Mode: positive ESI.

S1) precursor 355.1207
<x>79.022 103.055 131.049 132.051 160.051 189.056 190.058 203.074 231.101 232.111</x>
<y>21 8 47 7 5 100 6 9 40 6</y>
<annotation>"" "C8H7+" "C9H7O+" "" "" "C11H9O3+ (loss of C9H10O3)" "" "" "C14H15O3+ (loss of C6H4O3)" ""</annotation>
Annotation: Ion formula probably C20H19O6+. A better scan would help confirm this. (p = 0.84). RT 2.6 min.

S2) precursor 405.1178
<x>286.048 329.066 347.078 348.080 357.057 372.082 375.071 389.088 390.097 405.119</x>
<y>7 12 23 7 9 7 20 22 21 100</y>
<annotation>"" "C17H13O7+ (loss of C3H8O2)" "C17H15O8+ (loss of C3H6O)" "" "C18H13O8+ (loss of C2H8O)" "" "C18H15O9+ (loss of C2H6)" "C19H17O9+ (loss of CH4)" "" "precursor"</annotation>
Annotation: Likely COc1cc(-c2oc3cc(O)c(OC)c(O)c3c(=O)c2OC)cc(OC)c1OC or a close isomer (C20H20O9, [M+H]+). (p = 0.82). RT 3.3 min.

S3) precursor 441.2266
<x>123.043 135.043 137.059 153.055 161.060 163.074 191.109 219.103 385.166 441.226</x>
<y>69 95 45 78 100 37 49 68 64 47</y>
<annotation>"C7H7O2+" "C8H7O2+" "C8H9O2+" "C8H9O3+" "C10H9O2+" "C10H11O2+" "C12H15O2+" "C13H15O3+" "C22H25O6+ (loss of C4H8)" "precursor"</annotation>
Annotation: C26H33O6+; most likely C26H32O6 as [M+H]+. No structure assigned. (p = 0.74). RT 3.5 min.

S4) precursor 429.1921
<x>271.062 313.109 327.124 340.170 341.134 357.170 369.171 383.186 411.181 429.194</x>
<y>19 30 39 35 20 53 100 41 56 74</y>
<annotation>"C15H11O5+ (loss of C9H18O2)" "C18H17O5+ (loss of C6H12O2)" "C19H19O5+ (loss of C5H10O2)" "" "" "C21H25O5+ (loss of C3H4O2)" "C22H25O5+ (loss of C2H4O2)" "C23H27O5+ (loss of CH2O2)" "C24H27O6+ (loss of H2O)" "precursor"</annotation>
Annotation: Ion formula probably C24H29O7+. (p = 0.61). RT 4.1 min.

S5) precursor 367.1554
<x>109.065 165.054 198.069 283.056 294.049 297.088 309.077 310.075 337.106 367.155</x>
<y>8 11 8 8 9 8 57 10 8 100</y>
<annotation>"C7H9O+" "C9H9O3+" "" "" "" "C21H13O2+ (loss of CH10O3)" "C18H13O5+ (loss of C4H10)" "" "C20H17O5+ (loss of C2H6)" "precursor"</annotation>
Annotation: C22H23O5+; most likely C22H22O5 as [M+H]+. No structure assigned. A better scan would help confirm this. (p = 0.83). RT 4.1 min.
Ranked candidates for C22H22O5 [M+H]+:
- COc1cc2c(c(OC)c1C(=O)CC(=O)c1ccccc1)C=CC(C)(C)O2 (0.06)
- COc1cc(C(=O)CC(=O)c2ccccc2)c(OC)c2c1OC(C)(C)C=C2 (0.05)
- none of these (0.89)

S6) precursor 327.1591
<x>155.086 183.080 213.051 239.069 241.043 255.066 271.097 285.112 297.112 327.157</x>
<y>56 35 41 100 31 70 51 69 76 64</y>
<annotation>"C12H11+ (loss of C8H12O4)" "C13H11O+ (loss of C7H12O3)" "" "C15H11O3+ (loss of C5H12O)" "" "C15H11O4+ (loss of C5H12)" "C16H15O4+ (loss of C4H8)" "C17H17O4+ (loss of C3H6)" "C18H17O4+ (loss of C2H6)" "precursor"</annotation>
Annotation: Ion formula probably C20H23O4+. (p = 0.87). RT 4.2 min.
Ranked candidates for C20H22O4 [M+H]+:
- Dentatin, C=CC(C)(C)c1c2c(c(OC)c3ccc(=O)oc13)C=CC(C)(C)O2 (0.33)
- C=CCc1cc(O)c(-c2c(O)cc(CC=C)cc2OC)c(OC)c1 (0.04)
- none of these (0.63)

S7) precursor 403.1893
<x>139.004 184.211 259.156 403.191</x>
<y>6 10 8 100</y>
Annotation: The ion is C24H28NaO4+. This ion alone may not settle the call. RT 4.4 min.

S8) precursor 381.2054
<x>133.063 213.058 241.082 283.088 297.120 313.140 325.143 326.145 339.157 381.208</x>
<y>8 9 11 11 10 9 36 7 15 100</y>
<annotation>"C9H9O+" "" "" "" "" "C19H21O4+ (loss of C5H8)" "C20H21O4+ (loss of C4H8)" "" "C21H23O4+ (loss of C3H6)" "precursor"</annotation>
Annotation: Tentatively Clausarin, C=CC(C)(C)c1cc2c(O)c3c(c(C(C)(C)C=C)c2oc1=O)OC(C)(C)C=C3 or a related isomer (C24H28O4, [M+H]+). (p = 0.58). RT 4.7 min.
Ranked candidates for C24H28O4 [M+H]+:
- Clausarin, C=CC(C)(C)c1cc2c(O)c3c(c(C(C)(C)C=C)c2oc1=O)OC(C)(C)C=C3 (0.43)
- none of these (0.57)

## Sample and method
MS platform: Maxis II HD Bruker q-TOF
Run type: standard
Dataset: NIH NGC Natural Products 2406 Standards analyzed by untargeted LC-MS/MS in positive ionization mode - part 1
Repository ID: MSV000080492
